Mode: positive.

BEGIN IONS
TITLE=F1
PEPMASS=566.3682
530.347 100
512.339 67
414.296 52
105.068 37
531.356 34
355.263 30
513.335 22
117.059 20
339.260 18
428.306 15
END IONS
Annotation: Mass differences fit 2 H2O to 530.347, 3 H2O to 512.339. No confident formula. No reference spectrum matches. Observed at 18.2 min.

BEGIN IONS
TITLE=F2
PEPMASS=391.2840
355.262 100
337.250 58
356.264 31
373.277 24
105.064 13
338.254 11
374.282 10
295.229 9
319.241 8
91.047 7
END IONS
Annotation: Best ion formula, uncertain: C24H39O4+. Another ion of the same compound would help confirm this. Observed at 18.3 min.

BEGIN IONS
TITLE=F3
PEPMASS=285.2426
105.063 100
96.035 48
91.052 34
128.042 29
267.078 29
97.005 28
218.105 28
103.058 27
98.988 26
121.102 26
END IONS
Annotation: No confident formula. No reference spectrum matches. Observed at 18.4 min.

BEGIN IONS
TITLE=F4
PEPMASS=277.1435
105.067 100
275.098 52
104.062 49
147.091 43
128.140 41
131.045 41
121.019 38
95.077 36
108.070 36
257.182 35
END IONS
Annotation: No confident formula. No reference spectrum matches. Observed at 18.5 min.

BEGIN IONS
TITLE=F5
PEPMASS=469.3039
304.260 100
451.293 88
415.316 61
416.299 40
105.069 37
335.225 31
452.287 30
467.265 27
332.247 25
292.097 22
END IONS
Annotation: Mass differences fit H2O to 451.293. No confident formula. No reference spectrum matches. Observed at 18.5 min.

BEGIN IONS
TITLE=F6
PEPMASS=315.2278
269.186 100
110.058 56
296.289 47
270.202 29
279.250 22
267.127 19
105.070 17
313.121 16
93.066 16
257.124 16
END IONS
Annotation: Mass differences fit HCl to 279.250, C2H6O to 269.186. Fragments with one fitting formula: 105.070 C8H9+. No confident formula. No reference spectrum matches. Observed at 18.5 min.

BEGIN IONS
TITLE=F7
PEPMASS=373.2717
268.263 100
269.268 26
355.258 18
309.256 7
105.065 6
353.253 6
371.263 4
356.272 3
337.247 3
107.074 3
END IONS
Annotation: The ion is C24H37O3+. A better scan would help confirm this. Much of the strong signal is not assigned to this ion. Observed at 18.7 min.

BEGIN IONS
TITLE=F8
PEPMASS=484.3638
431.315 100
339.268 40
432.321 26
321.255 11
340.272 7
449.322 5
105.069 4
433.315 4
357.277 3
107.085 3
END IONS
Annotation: Best ion formula, uncertain: C27H50NO6+. The call may need more than this one scan. (p = 0.50). Observed at 18.7 min.
Fragment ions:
- 431.315: C27H43O4+ (2 H2O + NH3 lost)
- 339.268: C24H35O+
- 105.069: C8H9+
Structure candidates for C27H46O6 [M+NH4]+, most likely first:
- CC(CCC(O)C(C)C(=O)O)C1CCC2C3C(O)CC4CC(O)CCC4(C)C3CC(O)C12C 13%
- CC(CCCC(C)(O)C(=O)O)C1CCC2C3C(O)CC4CC(O)CCC4(C)C3CC(O)C12C 4%
- CC(CC(O)CC(C)C1CCC2C3C(O)CC4CC(O)CCC4(C)C3CC(O)C12C)C(=O)O 3%
- CC(CCCC(C)C1CCC2C3C(O)C(O)C4CC(O)CCC4(C)C3CC(O)C12C)C(=O)O 3%
- other 77%

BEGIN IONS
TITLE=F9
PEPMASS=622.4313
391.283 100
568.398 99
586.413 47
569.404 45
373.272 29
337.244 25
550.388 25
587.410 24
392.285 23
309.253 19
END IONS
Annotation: Best ion formula, uncertain: C35H60NO8+. (p = 0.60). Observed at 18.7 min.
Fragment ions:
- 586.413: C35H56NO6+ (2 H2O lost)
- 550.388: C35H52NO4+ (H8O4 lost)
- 391.283: C24H39O4+
- 373.272: C24H37O3+

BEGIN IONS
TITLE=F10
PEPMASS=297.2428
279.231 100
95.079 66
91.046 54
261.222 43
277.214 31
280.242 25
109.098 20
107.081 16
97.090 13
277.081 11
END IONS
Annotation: Likely formula C18H32O3 ([M+H]+, ion C18H33O3+). Observed at 18.7 min.

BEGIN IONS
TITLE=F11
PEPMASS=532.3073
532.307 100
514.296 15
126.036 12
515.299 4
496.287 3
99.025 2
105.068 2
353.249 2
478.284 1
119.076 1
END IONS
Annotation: Mass differences fit H2O to 514.296, 2 H2O to 496.287. No confident formula. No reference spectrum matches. Observed at 18.8 min.

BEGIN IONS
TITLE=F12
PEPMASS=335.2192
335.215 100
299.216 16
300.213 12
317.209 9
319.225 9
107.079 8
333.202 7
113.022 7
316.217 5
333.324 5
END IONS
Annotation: Mass differences fit H2O to 317.209. No confident formula. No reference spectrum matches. Observed at 18.8 min.

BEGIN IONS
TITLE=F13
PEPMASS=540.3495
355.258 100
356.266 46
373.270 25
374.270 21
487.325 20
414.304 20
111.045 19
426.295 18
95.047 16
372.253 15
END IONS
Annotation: Fragments with one fitting formula: 111.045 C6H7O2+. No confident formula. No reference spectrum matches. Observed at 18.9 min.

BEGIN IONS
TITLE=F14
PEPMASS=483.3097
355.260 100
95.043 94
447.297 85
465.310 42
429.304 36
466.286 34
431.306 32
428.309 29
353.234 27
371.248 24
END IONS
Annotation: Mass differences fit NH3 to 466.286. No confident formula. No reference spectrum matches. Observed at 19.0 min.

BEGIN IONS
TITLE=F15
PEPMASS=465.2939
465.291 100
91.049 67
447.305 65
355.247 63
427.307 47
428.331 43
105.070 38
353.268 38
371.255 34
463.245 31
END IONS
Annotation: Fragments with one fitting formula: 105.070 C8H9+. No confident formula. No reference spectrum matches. Observed at 19.0 min.

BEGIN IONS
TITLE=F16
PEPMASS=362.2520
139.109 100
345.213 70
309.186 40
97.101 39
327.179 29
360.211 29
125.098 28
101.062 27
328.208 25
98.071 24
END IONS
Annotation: Fragments with one fitting formula: 98.071 C4H8N3+, 97.101 C7H13+. No confident formula. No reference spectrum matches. Observed at 19.2 min.

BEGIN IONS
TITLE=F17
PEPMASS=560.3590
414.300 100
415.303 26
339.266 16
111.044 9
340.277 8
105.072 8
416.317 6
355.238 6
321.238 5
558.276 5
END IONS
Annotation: Best ion formula, uncertain: C32H50NO7+. (p = 0.60). Observed at 19.3 min.
Fragment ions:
- 416.317: C26H42NO3+
- 414.300: C26H40NO3+
- 339.266: C24H35O+
- 111.044: C6H7O2+

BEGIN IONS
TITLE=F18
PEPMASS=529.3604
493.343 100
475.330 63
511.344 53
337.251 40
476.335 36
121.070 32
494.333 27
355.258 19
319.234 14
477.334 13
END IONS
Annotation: Mass differences fit 3 H2O to 475.330. No confident formula. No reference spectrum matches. Observed at 19.6 min.

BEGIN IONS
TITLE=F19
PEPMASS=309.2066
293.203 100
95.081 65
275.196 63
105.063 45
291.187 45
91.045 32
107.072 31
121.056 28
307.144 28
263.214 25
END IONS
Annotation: No confident formula. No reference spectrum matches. Observed at 19.6 min.

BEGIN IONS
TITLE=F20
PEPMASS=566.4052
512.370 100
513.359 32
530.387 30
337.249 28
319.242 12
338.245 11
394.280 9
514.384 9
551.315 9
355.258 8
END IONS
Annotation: Best ion formula, uncertain: C32H56NO7+. (p = 0.58). Observed at 19.7 min.
Fragment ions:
- 530.387: C32H52NO5+ (2 H2O lost)
- 513.359: C32H49O5+ (2 H2O + NH3 lost)
- 512.370: C29H52O7+•
- 394.280: C19H40NO7+
- 338.245: C20H34O4+•

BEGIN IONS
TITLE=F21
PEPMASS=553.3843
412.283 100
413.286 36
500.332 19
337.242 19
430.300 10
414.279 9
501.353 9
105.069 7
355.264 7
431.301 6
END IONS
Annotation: Best ion formula, uncertain: C30H53N2O7+. Another ion of the same compound would help confirm this. (p = 0.66). Observed at 19.7 min.
Fragment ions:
- 501.353: C26H49N2O7+ (C4H4 lost)
- 431.301: C23H43O7+
- 412.283: C23H40O6+•

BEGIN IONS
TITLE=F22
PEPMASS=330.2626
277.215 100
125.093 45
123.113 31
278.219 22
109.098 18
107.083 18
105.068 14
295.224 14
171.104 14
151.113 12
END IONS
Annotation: Likely formula C18H32O4 ([M+NH4]+, ion C18H36NO4+). Much of the strong signal is not assigned to this ion. Observed at 19.8 min.

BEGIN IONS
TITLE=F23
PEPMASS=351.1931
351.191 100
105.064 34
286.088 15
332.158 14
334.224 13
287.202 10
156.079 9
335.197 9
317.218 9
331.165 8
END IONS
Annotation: Best ion formula, uncertain: C18H32KO4+. Another ion of the same compound would help confirm this. Observed at 19.8 min.

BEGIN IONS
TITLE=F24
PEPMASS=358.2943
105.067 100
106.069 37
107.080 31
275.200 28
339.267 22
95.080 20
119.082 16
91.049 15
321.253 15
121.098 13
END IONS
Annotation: No confident formula. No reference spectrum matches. Observed at 19.8 min.

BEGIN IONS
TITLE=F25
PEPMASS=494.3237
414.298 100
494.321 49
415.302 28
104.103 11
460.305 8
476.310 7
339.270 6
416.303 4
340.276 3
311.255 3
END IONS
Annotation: Formula candidates: C26H44N3O6+ (score 0.39, explains 67%). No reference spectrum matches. Observed at 20.2 min.

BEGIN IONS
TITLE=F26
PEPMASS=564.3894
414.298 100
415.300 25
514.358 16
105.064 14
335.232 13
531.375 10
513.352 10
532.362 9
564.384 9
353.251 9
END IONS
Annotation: Best ion formula, uncertain: C32H54NO7+. (p = 0.58). Observed at 20.3 min.
Fragment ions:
- 564.384: C32H54NO7+ precursor
- 532.362: C31H50NO6+ (CH4O lost)

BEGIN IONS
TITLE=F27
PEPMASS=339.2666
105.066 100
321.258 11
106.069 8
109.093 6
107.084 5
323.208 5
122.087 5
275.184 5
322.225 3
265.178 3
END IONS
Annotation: Formula candidates: C19H35N2O3+ (score 0.32, explains 33%). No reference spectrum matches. Observed at 20.5 min.

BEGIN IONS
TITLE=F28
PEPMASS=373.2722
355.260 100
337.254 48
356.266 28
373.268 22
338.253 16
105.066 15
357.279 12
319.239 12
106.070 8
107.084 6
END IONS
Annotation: The ion is C24H37O3+. A better scan would help confirm this. Observed at 20.6 min.

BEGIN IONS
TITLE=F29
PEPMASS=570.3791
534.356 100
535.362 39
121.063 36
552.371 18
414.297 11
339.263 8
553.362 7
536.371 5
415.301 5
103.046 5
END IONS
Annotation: Mass differences fit H2O to 552.371, 2 H2O to 534.356. No confident formula. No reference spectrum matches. Observed at 20.6 min.

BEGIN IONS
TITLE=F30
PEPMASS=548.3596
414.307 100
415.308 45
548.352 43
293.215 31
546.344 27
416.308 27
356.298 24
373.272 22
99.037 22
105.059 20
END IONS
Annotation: No confident formula. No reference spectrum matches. Observed at 20.7 min.

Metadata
Source: Niallia circulans
Instrument: micrOTOF-Q II
Preparation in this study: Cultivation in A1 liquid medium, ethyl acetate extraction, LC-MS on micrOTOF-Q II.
Run details: extract: ethyl acetate; medium: A1 liquid medium; material: culture extract
Dataset: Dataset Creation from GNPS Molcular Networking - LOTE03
Keywords: Marine, Bacteria
Repository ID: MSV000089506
